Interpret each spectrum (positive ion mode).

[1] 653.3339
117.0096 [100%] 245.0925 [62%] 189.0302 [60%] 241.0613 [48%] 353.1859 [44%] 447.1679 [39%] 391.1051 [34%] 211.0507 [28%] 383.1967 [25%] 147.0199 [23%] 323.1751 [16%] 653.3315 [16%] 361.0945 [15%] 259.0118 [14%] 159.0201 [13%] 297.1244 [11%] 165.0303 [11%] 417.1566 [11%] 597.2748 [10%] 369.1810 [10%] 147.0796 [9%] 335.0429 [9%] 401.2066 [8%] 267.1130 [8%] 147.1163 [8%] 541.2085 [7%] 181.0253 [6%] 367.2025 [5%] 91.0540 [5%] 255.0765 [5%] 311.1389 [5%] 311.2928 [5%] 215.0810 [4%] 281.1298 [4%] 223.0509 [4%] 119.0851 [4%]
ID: Tentative composition C34H55O8P2+. (p = 0.50). tR 40.6 min.
Assigned peaks: m/z 653.3315 C34H55O8P2+ (precursor) | m/z 597.2748 C30H47O8P2+ (C4H8 lost) | m/z 541.2085 C26H39O8P2+ | m/z 447.1679 C20H33O7P2+ | m/z 417.1566 C19H31O6P2+ | m/z 391.1051 C16H25O7P2+ | m/z 383.1967 C20H32O5P+ | m/z 369.1810 C19H30O5P+ | m/z 367.2025 C20H32O4P+ | m/z 361.0945 C15H23O6P2+ | m/z 353.1859 C19H30O4P+ | m/z 335.0429 C12H17O7P2+ | m/z 323.1751 C18H28O3P+ | m/z 311.2928 C20H39O2+ | m/z 311.1389 C16H24O4P+ | m/z 297.1244 C15H22O4P+ | m/z 281.1298 C15H22O3P+ | m/z 267.1130 C14H20O3P+ | m/z 259.0118 C6H13O7P2+ | m/z 255.0765 C12H16O4P+ | m/z 245.0925 C11H18O4P+ | m/z 241.0613 C11H14O4P+ | m/z 211.0507 C10H12O3P+ | m/z 189.0302 C7H10O4P+ | m/z 181.0253 C5H10O5P+ | m/z 165.0303 C5H10O4P+ | m/z 159.0201 C6H8O3P+ | m/z 147.1163 C11H15+ | m/z 147.0796 C10H11O+ | m/z 147.0199 C5H8O3P+ | m/z 91.0540 C7H7+

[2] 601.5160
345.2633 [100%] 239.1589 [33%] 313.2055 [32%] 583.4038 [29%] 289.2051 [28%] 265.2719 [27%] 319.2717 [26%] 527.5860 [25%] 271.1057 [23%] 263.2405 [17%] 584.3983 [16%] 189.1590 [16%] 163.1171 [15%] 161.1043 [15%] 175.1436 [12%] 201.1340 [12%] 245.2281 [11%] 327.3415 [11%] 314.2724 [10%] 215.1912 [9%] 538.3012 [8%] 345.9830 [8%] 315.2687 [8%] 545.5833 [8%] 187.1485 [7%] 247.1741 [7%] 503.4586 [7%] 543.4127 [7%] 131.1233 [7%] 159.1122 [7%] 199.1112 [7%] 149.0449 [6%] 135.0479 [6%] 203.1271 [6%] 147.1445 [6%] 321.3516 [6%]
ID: Tentative composition C39H69O4+. Much of the strong signal is not assigned to this ion. tR 40.7 min.

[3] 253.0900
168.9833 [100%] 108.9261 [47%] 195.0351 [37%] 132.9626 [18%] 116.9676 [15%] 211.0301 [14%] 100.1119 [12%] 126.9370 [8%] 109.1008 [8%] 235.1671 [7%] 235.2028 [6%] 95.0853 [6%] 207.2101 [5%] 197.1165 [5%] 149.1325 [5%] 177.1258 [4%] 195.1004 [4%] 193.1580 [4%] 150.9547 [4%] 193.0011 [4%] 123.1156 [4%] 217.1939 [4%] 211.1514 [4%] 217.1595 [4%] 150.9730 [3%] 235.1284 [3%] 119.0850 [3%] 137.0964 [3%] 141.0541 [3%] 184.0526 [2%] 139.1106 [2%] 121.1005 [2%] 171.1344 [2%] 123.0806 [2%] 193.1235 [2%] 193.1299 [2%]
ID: By mass alone: 109.1008 C8H13+, 95.0853 C7H11+. tR 41.1 min.

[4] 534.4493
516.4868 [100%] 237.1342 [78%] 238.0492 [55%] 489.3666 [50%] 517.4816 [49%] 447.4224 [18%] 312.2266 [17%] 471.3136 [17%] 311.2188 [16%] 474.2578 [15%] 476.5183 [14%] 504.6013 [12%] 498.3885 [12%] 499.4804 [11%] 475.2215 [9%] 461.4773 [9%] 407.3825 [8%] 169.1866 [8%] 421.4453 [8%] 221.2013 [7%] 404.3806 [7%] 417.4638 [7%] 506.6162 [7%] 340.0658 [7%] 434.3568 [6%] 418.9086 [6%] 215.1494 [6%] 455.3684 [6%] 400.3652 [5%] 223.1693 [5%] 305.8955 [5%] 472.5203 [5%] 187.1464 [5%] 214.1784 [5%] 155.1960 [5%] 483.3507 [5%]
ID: Tentative composition C33H60NO4+. Much of the strong signal is not assigned to this ion. tR 41.2 min.

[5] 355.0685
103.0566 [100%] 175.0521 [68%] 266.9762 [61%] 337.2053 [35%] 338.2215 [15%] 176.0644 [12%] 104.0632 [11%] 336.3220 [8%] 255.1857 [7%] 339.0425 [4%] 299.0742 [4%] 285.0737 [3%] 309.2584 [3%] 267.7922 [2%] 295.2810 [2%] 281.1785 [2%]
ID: Likely siloxane background ion. This scan alone may not settle the call. (p = 0.93). tR 45.7 min.

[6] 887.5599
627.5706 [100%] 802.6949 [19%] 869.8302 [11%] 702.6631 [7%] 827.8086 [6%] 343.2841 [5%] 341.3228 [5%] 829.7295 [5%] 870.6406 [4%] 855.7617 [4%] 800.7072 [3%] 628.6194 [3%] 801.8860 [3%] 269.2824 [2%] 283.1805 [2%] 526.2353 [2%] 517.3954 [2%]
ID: Tentative composition C47H84O13P+. This ion alone may not settle the call. (p = 0.66). tR 45.7 min.
Assigned peaks: m/z 627.5706 C42H75O3+ | m/z 343.2841 C20H39O4+

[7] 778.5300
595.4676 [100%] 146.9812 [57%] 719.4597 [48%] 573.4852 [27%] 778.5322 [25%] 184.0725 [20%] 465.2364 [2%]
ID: Tentative composition C42H78NNaO8P+. (p = 0.51). tR 47.0 min.
Assigned peaks: m/z 778.5322 C42H78NNaO8P+ (precursor) | m/z 719.4597 C39H69NaO8P+ (C3H9N lost) | m/z 146.9812 C2H5NaO4P+

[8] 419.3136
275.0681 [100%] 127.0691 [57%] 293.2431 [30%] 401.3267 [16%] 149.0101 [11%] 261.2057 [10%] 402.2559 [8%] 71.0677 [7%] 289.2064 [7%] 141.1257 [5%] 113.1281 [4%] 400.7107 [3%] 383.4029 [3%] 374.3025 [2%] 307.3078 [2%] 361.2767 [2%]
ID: Tentative composition C26H43O4+. This scan alone may not settle the call. Much of the strong signal is not assigned to this ion. tR 48.1 min.

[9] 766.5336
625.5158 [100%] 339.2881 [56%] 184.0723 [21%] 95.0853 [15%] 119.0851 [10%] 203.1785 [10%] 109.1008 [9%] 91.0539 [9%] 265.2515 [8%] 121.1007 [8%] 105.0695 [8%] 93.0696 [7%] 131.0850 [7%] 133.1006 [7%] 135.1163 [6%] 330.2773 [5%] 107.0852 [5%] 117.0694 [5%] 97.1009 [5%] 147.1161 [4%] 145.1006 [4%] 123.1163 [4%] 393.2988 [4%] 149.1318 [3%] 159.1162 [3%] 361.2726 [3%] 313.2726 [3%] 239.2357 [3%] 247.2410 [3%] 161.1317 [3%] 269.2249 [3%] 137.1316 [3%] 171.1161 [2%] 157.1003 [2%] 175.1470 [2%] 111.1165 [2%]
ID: The ion is C43H77NO8P+. Class: Glycerophospholipids. (p = 1.00). tR 50.5 min.
Assigned peaks: m/z 339.2881 C21H39O3+ | m/z 330.2773 C22H36NO+ | m/z 265.2515 C18H33O+ | m/z 203.1785 C15H23+ | m/z 184.0723 C5H15NO4P+ | m/z 147.1161 C11H15+ | m/z 145.1006 C11H13+ | m/z 135.1163 C10H15+ | m/z 133.1006 C10H13+ | m/z 131.0850 C10H11+ | m/z 123.1163 C9H15+ | m/z 121.1007 C9H13+ | m/z 119.0851 C9H11+ | m/z 117.0694 C9H9+ | m/z 109.1008 C8H13+ | m/z 107.0852 C8H11+ | m/z 105.0695 C8H9+ | m/z 97.1009 C7H13+ | m/z 95.0853 C7H11+ | m/z 93.0696 C7H9+ | m/z 91.0539 C7H7+

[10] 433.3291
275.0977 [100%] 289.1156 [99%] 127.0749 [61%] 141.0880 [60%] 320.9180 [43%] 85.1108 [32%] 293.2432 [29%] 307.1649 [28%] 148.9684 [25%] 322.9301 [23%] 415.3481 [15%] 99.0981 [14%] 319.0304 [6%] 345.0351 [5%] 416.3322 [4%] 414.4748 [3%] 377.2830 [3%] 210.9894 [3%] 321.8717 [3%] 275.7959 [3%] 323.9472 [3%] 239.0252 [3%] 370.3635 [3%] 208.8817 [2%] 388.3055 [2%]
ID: Tentative composition C27H45O4+. Much of the strong signal is not assigned to this ion. tR 51.9 min.

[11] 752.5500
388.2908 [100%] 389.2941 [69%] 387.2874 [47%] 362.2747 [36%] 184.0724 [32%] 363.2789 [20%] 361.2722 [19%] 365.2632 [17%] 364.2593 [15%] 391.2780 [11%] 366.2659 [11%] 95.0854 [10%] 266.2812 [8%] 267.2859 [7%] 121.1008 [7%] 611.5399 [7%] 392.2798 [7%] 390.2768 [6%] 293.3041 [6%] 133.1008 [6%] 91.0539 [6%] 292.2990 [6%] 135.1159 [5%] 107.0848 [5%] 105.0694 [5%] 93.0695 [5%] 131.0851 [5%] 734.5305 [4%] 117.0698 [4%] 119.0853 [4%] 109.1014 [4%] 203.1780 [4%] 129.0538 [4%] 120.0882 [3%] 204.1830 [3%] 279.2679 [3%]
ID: By mass alone: 135.1159 C10H15+, 133.1008 C10H13+, 121.1008 C9H13+, 107.0848 C8H11+, 105.0694 C8H9+, 95.0854 C7H11+, 91.0539 C7H7+. tR 52.7 min.

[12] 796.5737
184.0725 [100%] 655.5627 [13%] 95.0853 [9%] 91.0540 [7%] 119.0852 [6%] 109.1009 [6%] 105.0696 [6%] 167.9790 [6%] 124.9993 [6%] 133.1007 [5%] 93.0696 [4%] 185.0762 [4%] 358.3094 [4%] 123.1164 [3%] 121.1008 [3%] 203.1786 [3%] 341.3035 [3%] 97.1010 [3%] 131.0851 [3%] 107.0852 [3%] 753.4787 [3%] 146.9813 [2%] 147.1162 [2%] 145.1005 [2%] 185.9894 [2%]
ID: By mass alone: 133.1007 C10H13+, 119.0852 C9H11+, 109.1009 C8H13+, 105.0696 C8H9+, 95.0853 C7H11+, 91.0540 C7H7+. tR 56.5 min.

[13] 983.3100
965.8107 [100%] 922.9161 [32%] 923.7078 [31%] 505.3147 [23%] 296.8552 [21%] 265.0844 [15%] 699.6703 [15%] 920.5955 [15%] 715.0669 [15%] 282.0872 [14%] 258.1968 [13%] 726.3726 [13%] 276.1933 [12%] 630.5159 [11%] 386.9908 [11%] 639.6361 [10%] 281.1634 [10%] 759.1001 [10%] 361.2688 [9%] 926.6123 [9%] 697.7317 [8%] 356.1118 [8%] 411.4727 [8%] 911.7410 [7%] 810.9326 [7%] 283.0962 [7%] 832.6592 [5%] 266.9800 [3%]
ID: Tentative composition C46H56NaO22+. Much of the strong signal is not assigned to this ion. tR 56.6 min.

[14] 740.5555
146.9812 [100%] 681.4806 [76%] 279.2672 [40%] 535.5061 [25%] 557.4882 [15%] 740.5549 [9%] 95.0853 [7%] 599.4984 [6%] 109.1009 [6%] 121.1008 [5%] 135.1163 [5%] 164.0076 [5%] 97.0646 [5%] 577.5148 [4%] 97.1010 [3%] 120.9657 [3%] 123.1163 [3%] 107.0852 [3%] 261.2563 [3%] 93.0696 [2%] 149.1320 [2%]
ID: Tentatively the lipid PC O-32:1 (C40H80NO7P, [M+Na]+). (p = 0.52). tR 57.4 min.
Assigned peaks: m/z 740.5549 C40H80NNaO7P+ (precursor) | m/z 681.4806 C37H71NaO7P+ (C3H9N lost) | m/z 557.4882 C35H66NaO3+ | m/z 279.2672 C19H35O+ | m/z 164.0076 C2H8NNaO4P+ | m/z 146.9812 C2H5NaO4P+ | m/z 135.1163 C10H15+ | m/z 121.1008 C9H13+ | m/z 109.1009 C8H13+ | m/z 97.0646 C6H9O+ | m/z 95.0853 C7H11+

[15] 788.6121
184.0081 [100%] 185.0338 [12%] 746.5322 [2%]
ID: Tentative composition C44H87NO8P+. tR 58.0 min.

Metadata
Species: Mus musculus
Acquired on: LTQ Orbitrap Velos
Run details: material: lung; treatment: mock infection (PBS); time: 4 days; method: lipidomics LC-MS/MS positive mode, LTQ Orbitrap Velos
Project: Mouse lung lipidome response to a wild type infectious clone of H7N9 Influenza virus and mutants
